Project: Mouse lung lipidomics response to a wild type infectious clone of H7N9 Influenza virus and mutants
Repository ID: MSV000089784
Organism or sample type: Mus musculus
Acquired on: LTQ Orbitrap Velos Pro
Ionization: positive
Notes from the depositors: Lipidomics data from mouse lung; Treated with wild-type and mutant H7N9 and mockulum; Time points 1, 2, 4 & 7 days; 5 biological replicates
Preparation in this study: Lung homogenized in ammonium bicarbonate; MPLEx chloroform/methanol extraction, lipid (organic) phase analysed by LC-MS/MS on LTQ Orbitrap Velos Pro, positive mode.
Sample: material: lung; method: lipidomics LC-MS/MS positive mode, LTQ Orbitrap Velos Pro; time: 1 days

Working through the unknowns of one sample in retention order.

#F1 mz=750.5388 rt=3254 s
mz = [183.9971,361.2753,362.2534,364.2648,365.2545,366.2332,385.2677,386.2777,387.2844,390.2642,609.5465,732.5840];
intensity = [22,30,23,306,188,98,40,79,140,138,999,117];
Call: Best ion formula, uncertain: C43H77NO7P+. A better scan would help confirm this.

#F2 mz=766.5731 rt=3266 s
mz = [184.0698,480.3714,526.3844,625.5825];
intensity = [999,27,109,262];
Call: Ion formula C44H81NO7P+; adduct and structure open.

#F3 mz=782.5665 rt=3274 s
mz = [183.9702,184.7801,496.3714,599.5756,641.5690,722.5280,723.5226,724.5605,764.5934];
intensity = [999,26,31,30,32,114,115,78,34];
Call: Best ion formula, uncertain: C44H81NO8P+. Some main peaks are unassigned, so the spectrum may be mixed.

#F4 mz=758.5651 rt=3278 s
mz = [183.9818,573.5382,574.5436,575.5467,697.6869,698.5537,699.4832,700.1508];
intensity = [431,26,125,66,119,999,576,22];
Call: Best ion formula, uncertain: C42H81NO8P+. A better scan would help confirm this.

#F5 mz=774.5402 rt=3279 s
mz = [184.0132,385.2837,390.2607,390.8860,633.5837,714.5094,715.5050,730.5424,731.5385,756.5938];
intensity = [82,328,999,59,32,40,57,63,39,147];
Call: Ion formula C45H77NO7P+; adduct and structure open. A better scan would help confirm this.

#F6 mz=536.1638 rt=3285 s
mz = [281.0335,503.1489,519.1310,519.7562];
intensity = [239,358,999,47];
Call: Reads as siloxane background ion. A better scan would help confirm this. (p = 0.93)

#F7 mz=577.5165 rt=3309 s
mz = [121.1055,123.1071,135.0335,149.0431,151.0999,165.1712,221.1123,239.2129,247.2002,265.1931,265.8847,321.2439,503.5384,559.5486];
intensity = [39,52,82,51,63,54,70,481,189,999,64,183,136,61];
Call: Ion formula C37H69O4+; adduct and structure open. A better scan would help confirm this.

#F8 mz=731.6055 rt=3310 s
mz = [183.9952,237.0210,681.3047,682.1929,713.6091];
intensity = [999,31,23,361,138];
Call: Best ion formula, uncertain: C41H84N2O6P+.
